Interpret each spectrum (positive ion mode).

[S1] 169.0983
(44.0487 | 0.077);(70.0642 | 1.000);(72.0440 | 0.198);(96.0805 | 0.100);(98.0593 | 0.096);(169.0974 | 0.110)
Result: Tentatively Cyclo(-Ala-Pro), CC1N=C(O)C2CCCN2C1=O (C8H12N2O2, [M+H]+). Likely class: Carboxylic acids and derivatives. Elutes at 96 s.
Structure candidates for C8H12N2O2 [M+H]+, most likely first: Cyclo(-Ala-Pro), CC1N=C(O)C2CCCN2C1=O: 0.67; none of these: 0.33
Fragment ions: 44.0487 = C2H6N+ (C6H7NO2 lost); 70.0642 = C4H8N+ (C4H5NO2 lost); 72.0440 = C3H6NO+ (C5H7NO lost); 96.0805 = C6H10N+ (C2H3NO2 lost); 98.0593 = C5H8NO+ (C3H5NO lost); 169.0974 = C8H13N2O2+ precursor

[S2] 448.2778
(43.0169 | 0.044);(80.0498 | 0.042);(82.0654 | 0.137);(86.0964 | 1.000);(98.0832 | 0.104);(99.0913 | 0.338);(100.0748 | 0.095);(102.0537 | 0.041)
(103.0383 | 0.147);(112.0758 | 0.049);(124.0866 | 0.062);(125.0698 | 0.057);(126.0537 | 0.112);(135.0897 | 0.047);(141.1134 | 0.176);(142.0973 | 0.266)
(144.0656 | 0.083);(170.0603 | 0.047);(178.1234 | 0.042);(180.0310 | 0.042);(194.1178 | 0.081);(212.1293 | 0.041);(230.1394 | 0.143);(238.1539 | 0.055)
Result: By mass alone: 144.0656 C6H10NO3+, 103.0383 C4H7O3+, 99.0913 C5H11N2+, 86.0964 C5H12N+, 82.0654 C5H8N+. Elutes at 135 s.

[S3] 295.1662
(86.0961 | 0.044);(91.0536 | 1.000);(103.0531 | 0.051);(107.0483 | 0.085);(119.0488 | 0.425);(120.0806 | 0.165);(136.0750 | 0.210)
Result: Likely H-Tyr-Leu-OH, CC(C)CC(NC(=O)C(N)Cc1ccc(O)cc1)C(=O)O or a close isomer (C15H22N2O4, [M+H]+). Likely class: Carboxylic acids and derivatives. Elutes at 137 s.
Structure candidates for C15H22N2O4 [M+H]+, most likely first: H-Tyr-Leu-OH, CC(C)CC(NC(=O)C(N)Cc1ccc(O)cc1)C(=O)O: 0.37; none of these: 0.63
Fragment ions: 86.0961 = C5H12N+; 91.0536 = C7H7+; 103.0531 = C8H7+ (C7H16N2O4 lost); 107.0483 = C7H7O+ (C8H16N2O3 lost); 119.0488 = C8H7O+ (C7H16N2O3 lost); 120.0806 = C8H10N+ (C7H13NO4 lost); 136.0750 = C8H10NO+ (C7H13NO3 lost)

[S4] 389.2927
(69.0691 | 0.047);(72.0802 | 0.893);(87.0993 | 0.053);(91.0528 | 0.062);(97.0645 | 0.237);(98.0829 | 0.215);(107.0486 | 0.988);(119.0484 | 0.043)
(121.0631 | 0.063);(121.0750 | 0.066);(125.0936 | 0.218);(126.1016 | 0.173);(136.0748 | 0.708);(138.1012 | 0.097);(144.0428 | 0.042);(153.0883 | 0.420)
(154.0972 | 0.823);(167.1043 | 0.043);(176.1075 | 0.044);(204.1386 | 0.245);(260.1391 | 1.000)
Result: Ion formula probably C22H37N4O2+. A better scan would help confirm this. Elutes at 102 s.
Fragment ions: 69.0691 = C5H9+; 72.0802 = C4H10N+; 97.0645 = C6H9O+; 107.0486 = C7H7O+; 119.0484 = C8H7O+; 121.0750 = C7H9N2+; 126.1016 = C6H12N3+; 136.0748 = C8H10NO+; 138.1012 = C7H12N3+; 153.0883 = C7H11N3O+•; 154.0972 = C7H12N3O+; 176.1075 = C11H14NO+; 204.1386 = C13H18NO+ (C9H19N3O lost); 260.1391 = C14H18N3O2+ (C8H19N lost)

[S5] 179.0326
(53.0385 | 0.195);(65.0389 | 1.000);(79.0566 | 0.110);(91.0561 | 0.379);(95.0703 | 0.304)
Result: Ion formula probably C7H8NaO4+. Another ion of the same compound would help confirm this. Elutes at 112 s.
Fragment ions: 53.0385 = C4H5+ (C3H3NaO4 lost); 65.0389 = C5H5+ (C2H3NaO4 lost)

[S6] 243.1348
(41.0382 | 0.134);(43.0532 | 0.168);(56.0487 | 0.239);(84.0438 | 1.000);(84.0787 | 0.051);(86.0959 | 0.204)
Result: Ion C11H19N2O4+, likely [M+H]+ of C11H18N2O4; structure open. Likely class: Carboxylic acids and derivatives. Elutes at 141 s.
Structure candidates, most likely first: Pyroglutamylleucine, CC(C)CC(NC(=O)C1CCC(=O)N1)C(=O)O as [M+H]+: 0.16; CC(C)CC1NC(=O)C(CCC(=O)O)NC1=O as [M+H]+: 0.04; Glu-Leu, CC(C)CC(NC(=O)C(N)CCC(=O)O)C(=O)O as [M+H-H2O]+: 0.03; none of these: 0.77
Fragment ions: 41.0382 = C3H5+; 43.0532 = C3H7+; 56.0487 = C3H6N+ (C8H13NO4 lost); 84.0438 = C4H6NO+ (C7H13NO3 lost); 86.0959 = C5H12N+ (C6H7NO4 lost)

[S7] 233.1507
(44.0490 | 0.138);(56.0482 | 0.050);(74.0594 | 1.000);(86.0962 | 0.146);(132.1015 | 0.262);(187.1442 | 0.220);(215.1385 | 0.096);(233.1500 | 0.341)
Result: Ion C10H21N2O4+, likely [M+H]+ of C10H20N2O4; structure open. Likely class: Carboxylic acids and derivatives. Elutes at 97 s.
Structure candidates for C10H20N2O4 [M+H]+, most likely first: Threonylleucine, CC(C)CC(NC(=O)C(N)C(C)O)C(=O)O: 0.30; Thr-Ile, CCC(C)C(NC(=O)C(N)C(C)O)C(=O)O: 0.10; none of these: 0.60
Fragment ions: 44.0490 = C2H6N+ (C8H15NO4 lost); 56.0482 = C3H6N+ (C7H15NO4 lost); 74.0594 = C3H8NO+ (C7H13NO3 lost); 86.0962 = C5H12N+ (C5H9NO4 lost); 132.1015 = C6H14NO2+ (C4H7NO2 lost); 187.1442 = C9H19N2O2+ (CH2O2 lost); 215.1385 = C10H19N2O3+ (H2O lost); 233.1500 = C10H21N2O4+ precursor

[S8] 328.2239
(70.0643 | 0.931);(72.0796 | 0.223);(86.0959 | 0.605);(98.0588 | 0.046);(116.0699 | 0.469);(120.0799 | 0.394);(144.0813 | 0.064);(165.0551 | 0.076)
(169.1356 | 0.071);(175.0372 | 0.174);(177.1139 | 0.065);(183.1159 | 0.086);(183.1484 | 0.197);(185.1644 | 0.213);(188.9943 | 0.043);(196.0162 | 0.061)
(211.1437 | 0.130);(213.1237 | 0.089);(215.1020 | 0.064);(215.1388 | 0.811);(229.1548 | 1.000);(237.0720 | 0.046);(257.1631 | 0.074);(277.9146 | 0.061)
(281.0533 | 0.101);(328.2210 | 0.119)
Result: Ion C16H30N3O4+, likely [M+H]+ of C16H29N3O4; structure open. Elutes at 141 s.
Fragment ions: 70.0643 = C4H8N+; 72.0796 = C4H10N+; 86.0959 = C5H12N+; 98.0588 = C5H8NO+; 116.0699 = C5H10NO2+; 120.0799 = C8H10N+; 144.0813 = C10H10N+ (C6H20N2O4 lost); 165.0551 = C9H9O3+ (C7H21N3O lost); 183.1159 = C14H15+ (C2H15N3O4 lost); 183.1484 = C10H19N2O+ (C6H11NO3 lost); 185.1644 = C10H21N2O+ (C6H9NO3 lost); 211.1437 = C11H19N2O2+ (C5H11NO2 lost); 213.1237 = C10H17N2O3+ (C6H13NO lost); 215.1020 = C9H15N2O4+ (C7H15N lost); 215.1388 = C10H19N2O3+ (C6H11NO lost); 229.1548 = C11H21N2O3+ (C5H9NO lost); 257.1631 = C16H21N2O+ (H9NO3 lost); 328.2210 = C16H30N3O4+ precursor

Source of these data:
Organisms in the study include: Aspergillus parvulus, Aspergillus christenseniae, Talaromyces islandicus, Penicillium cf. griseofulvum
Acquired on: 6545 Q-TOF LC/MS
Dataset: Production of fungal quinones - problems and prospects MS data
